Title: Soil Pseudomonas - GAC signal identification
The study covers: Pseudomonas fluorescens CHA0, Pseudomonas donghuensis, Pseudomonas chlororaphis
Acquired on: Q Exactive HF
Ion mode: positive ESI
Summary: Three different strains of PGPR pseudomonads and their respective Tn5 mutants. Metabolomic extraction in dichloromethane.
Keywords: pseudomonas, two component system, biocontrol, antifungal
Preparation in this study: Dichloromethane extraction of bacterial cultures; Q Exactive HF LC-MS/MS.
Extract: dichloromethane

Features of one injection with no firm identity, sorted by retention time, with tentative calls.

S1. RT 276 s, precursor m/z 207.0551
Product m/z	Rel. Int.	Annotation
115.9642	41
133.9749	44
179.0602	999	C12H7N2+ (loss of CO)
197.0709	183
207.0548	179	C13H7N2O+ precursor
Assignment: [M+H-H2O]+ of C13H8N2O2; best candidate, uncertain: phenazine-1-carboxylic acid, O=C(O)c1cccc2nc3ccccc3nc12. This ion alone may not settle the call.

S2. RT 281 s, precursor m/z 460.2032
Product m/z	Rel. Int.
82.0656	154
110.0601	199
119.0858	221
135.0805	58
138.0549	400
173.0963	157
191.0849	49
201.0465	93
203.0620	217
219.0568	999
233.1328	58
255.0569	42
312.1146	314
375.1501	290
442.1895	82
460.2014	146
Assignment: Low-mass fragments fit 138.0549 C7H8NO2+, 135.0805 C9H11O+, 119.0858 C9H11+, 110.0601 C6H8NO+, 82.0656 C5H8N+. Ranked ion formulas (unconfirmed): C28H31NO3P+, score 0.23.

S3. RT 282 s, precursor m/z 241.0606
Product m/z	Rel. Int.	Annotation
66.0154	27
71.0867	21
90.0232	25
141.9478	24
179.0612	31	C12H7N2+ (loss of CH2O3)
209.2246	24
218.9766	104
219.0018	56
223.0498	429	C13H7N2O2+ (loss of H2O)
223.0724	36
241.0604	999	C13H9N2O3+ precursor
Assignment: Best ion formula, uncertain: C13H9N2O3+. This scan alone may not settle the call.
Chance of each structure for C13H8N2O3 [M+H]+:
  2-Hydroxyphenanzine-1-Carboxylic acid, O=C(O)c1c(O)ccc2nc3ccccc3nc12: 11%
  6-hydroxyphenazine-1-carboxylic acid, O=C(O)c1cccc2nc3c(O)cccc3nc12: 8%
  [1,3]oxazolo[5,4-b]pyridin-2-yl benzoate, O=C(Oc1nc2cccnc2o1)c1ccccc1: 4%
  4-hydroxyphenazine-1-carboxylic acid, O=C(O)c1ccc(O)c2nc3ccccc3nc12: 3%
  other: 74%

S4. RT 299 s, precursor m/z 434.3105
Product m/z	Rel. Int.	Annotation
57.0704	122	C4H9+
71.0857	44	C5H11+
74.0969	999	C4H12N+
Assignment: Ion C22H44NO7+, likely [M+H]+ of C22H43NO7; structure open.
Chance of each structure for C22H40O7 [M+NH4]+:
  Agaric Acid, CCCCCCCCCCCCCCCCC(C(=O)O)C(O)(CC(=O)O)C(=O)O: 13%
  other: 87%

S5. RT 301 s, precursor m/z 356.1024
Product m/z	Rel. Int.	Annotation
73.0473	50
74.0968	45
75.9838	41
91.0581	70
117.0808	48
121.1607	45
229.0600	53
282.1021	227	C19H12N3+ (loss of C2H2O3)
286.0110	45
310.0970	999	C20H12N3O+ (loss of CH2O2)
328.1070	270
356.1035	377	C21H14N3O3+ precursor
Assignment: Likely Pityriacitrin B, O=C(O)c1cc2c([nH]c3ccccc32)c(C(=O)c2c[nH]c3ccccc23)n1 (C21H13N3O3, [M+H]+). Likely class: Harmala alkaloids.
Chance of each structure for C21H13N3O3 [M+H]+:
  Pityriacitrin B, O=C(O)c1cc2c([nH]c3ccccc32)c(C(=O)c2c[nH]c3ccccc23)n1: 72%
  other: 28%

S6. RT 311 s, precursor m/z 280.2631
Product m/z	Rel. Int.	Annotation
55.0548	455	C4H7+
57.0704	367	C4H9+
67.0548	563	C5H7+
69.0704	850	C5H9+
81.0703	940	C6H9+ (loss of C12H25NO)
83.0859	658	C6H11+ (loss of C12H23NO)
93.0699	182	C7H9+ (loss of C11H25NO)
95.0858	999	C7H11+ (loss of C11H23NO)
97.1014	384	C7H13+ (loss of C11H21NO)
100.0757	194	C5H10NO+ (loss of C13H24)
107.0854	203	C8H11+ (loss of C10H23NO)
109.1014	628	C8H13+ (loss of C10H21NO)
119.0855	247	C9H11+ (loss of C9H23NO)
121.1011	235	C9H13+ (loss of C9H21NO)
123.1169	303	C9H15+ (loss of C9H19NO)
133.1010	254	C10H13+ (loss of C8H21NO)
135.1165	170	C10H15+ (loss of C8H19NO)
147.1163	184	C11H15+ (loss of C7H19NO)
149.1321	186	C11H17+ (loss of C7H17NO)
245.2257	335	C18H29+ (loss of H2O + NH3)
263.2360	353
280.2621	222	C18H34NO+ precursor
Assignment: A weak lead: FA 18:2 amide, C18H33NO, [M+H]+.

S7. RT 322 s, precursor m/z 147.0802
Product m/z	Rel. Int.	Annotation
91.0543	196	C7H7+ (loss of C3H4O)
117.0700	65	C9H9+ (loss of CH2O)
119.0856	999	C9H11+ (loss of CO)
123.9643	42
137.0959	68
147.0802	501	C10H11O+ precursor
Assignment: [M+H-H2O]+ of C10H12O2; best candidate, uncertain: 2,4,6-trimethylbenzoic acid, Cc1cc(C)c(C(=O)O)c(C)c1. Likely class: Benzene and substituted derivatives.
Chance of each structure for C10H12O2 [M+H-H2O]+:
  2,4,6-trimethylbenzoic acid, Cc1cc(C)c(C(=O)O)c(C)c1: 51%
  other: 49%

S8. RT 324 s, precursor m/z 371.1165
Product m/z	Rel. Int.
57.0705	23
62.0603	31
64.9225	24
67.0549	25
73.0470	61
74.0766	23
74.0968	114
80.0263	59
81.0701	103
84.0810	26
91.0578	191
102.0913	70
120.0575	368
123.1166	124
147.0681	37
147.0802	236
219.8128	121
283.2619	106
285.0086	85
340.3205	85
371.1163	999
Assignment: Low-mass fragments fit 147.0802 C10H11O+, 123.1166 C9H15+, 102.0913 C5H12NO+, 84.0810 C5H10N+, 81.0701 C6H9+, 74.0968 C4H12N+, 62.0603 C2H8NO+. Ranked ion formulas (unconfirmed): C18H19N4O3S+, score 0.18.

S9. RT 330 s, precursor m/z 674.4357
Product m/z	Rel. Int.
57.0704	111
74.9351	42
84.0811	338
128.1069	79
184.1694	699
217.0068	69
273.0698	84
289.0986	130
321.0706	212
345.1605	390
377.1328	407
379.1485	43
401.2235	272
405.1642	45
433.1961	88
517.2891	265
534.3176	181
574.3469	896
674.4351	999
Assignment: Low-mass fragments fit 128.1069 C7H14NO+, 84.0811 C5H10N+.

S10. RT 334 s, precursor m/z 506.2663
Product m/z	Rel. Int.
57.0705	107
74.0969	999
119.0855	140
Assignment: Ranked ion formulas (unconfirmed): C27H41NO6P+, score 0.53. Top candidate: [M+H]+ of C27H40NO6P. If C27H41NO6P+: fragments: 119.0855 C9H11+, 74.0969 C4H12N+, 57.0705 C4H9+.

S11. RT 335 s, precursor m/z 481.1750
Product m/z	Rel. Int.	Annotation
155.0853	75	C12H11+
167.0855	83	C13H11+
193.0756	43	C13H9N2+
249.0653	999	C15H9N2O2+
251.0812	76	C15H11N2O2+
263.0809	41	C16H11N2O2+
267.0758	584	C15H11N2O3+
417.1591	153	C28H21N2O2+ (loss of CH2O2 + H2O)
435.1684	58
445.1544	48	C29H21N2O3+ (loss of 2 H2O)
Assignment: Ion C29H25N2O5+, likely [M+H]+ of C29H24N2O5; structure open.

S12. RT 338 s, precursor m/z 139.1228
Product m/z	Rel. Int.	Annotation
57.9353	47
70.0654	70	C4H8N+ (loss of C4H7N)
72.0636	23
97.0649	27
97.0760	57	C5H9N2+ (loss of C3H6)
98.0968	139	C6H12N+ (loss of C2H3N)
111.0918	140	C6H11N2+ (loss of C2H4)
115.9644	26
116.9721	227
139.1228	999	C8H15N2+ precursor
Assignment: Best ion formula, uncertain: C8H15N2+.

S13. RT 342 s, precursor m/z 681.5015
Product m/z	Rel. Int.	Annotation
73.8845	46
81.0189	999	CH5O4+
94.0268	383	C3H5NNaO+
108.0425	41	C4H7NNaO+
122.0583	54	C5H9NNaO+
136.0731	112	C6H11NNaO+
150.0888	176	C7H13NNaO+
153.9349	49
162.1608	44
164.1043	86	C8H15NNaO+
165.1122	238	C7H17O4+
178.1205	52	C9H17NNaO+
180.0992	115	C8H15NNaO2+
194.1149	551	C9H17NNaO2+
207.1585	83	C10H23O4+
208.1293	58
210.1102	139	C9H17NNaO3+
222.1459	179	C11H21NNaO2+
236.1616	199	C12H23NNaO2+
252.1568	55	C12H23NNaO3+
325.2420	54
Assignment: Ion C36H70N2NaO8+, likely [2M+Na]+ of C18H35NO4; structure open. This ion alone may not settle the call.

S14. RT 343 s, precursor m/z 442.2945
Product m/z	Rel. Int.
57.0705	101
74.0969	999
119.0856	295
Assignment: Ranked ion formulas (unconfirmed): C27H40NO4+, score 0.86. Top candidate: [M+H]+ of C27H39NO4. If C27H40NO4+: peaks explained: 119.0856 C9H11+, 74.0969 C4H12N+, 57.0705 C4H9+.

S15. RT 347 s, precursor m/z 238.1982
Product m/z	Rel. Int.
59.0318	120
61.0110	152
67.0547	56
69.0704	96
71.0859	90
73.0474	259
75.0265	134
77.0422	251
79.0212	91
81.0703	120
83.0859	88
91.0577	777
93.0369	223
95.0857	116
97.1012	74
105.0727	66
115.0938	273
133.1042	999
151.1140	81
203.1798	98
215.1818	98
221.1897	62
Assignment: Unassigned.

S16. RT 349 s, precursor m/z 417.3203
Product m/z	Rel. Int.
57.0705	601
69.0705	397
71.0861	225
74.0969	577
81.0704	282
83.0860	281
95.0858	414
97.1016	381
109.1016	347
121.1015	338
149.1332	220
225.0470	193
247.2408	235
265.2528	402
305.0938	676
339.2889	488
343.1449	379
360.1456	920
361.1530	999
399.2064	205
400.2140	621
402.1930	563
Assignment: The ion is C23H45O6+. This ion alone may not settle the call.

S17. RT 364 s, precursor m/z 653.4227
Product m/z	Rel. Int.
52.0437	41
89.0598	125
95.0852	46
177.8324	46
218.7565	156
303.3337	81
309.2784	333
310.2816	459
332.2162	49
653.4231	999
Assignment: Low-mass fragments fit 95.0852 C7H11+, 89.0598 C4H9O2+.

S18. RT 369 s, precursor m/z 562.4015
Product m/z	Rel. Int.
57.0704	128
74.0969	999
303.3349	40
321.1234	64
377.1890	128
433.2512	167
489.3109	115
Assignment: Low-mass fragments fit 74.0969 C4H12N+, 57.0704 C4H9+. Ranked ion formulas (unconfirmed): C33H57NO4P+, score 0.33.

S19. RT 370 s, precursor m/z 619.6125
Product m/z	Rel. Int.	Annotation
55.0549	216	C4H7+
57.0705	505	C4H9+
69.0704	682	C5H9+
71.0862	391	C5H11+
81.0704	379	C6H9+
83.0860	743	C6H11+
85.1016	172	C6H13+
95.0859	390	C7H11+
97.0651	186	C6H9O+
97.1014	660	C7H13+
100.0759	226	C5H10NO+
109.1014	267	C8H13+
111.0804	170	C7H11O+
111.1172	325	C8H15+
114.0914	217	C6H12NO+
121.1011	267	C9H13+
128.1071	187	C7H14NO+
135.1168	313	C10H15+
149.1325	240	C11H17+
275.2728	374	C20H35+
293.2835	405	C20H37O+
310.3098	999
Assignment: The ion is C40H79N2O2+.

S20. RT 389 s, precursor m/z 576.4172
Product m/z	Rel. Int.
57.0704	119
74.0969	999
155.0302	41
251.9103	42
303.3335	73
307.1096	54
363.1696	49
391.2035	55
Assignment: Low-mass fragments fit 74.0969 C4H12N+, 57.0704 C4H9+. Ranked ion formulas (unconfirmed): C34H59NO4P+, score 0.22.

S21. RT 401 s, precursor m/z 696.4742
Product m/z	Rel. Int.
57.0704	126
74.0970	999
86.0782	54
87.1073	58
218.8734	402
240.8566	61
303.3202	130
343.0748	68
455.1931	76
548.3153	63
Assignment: Low-mass fragments fit 74.0970 C4H12N+, 57.0704 C4H9+.

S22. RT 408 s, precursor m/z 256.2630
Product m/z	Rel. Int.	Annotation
57.0705	167	C4H9+ (loss of C12H25NO)
69.0703	46	C5H9+ (loss of C11H25NO)
71.0857	41	C5H11+ (loss of C11H23NO)
74.0604	42	C3H8NO+ (loss of C13H26)
80.9483	35
83.0858	68	C6H11+ (loss of C10H23NO)
88.0757	155	C4H10NO+ (loss of C12H24)
102.0914	74	C5H12NO+ (loss of C11H22)
129.9872	58
228.0586	34
256.2631	999	C16H34NO+ precursor
Assignment: [M+H]+ of C16H33NO; a weak lead is Palmitamide, CCCCCCCCCCCCCCCC(N)=O or something close to it.
Chance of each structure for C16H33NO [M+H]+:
  Palmitamide, CCCCCCCCCCCCCCCC(N)=O: 68%
  other: 32%
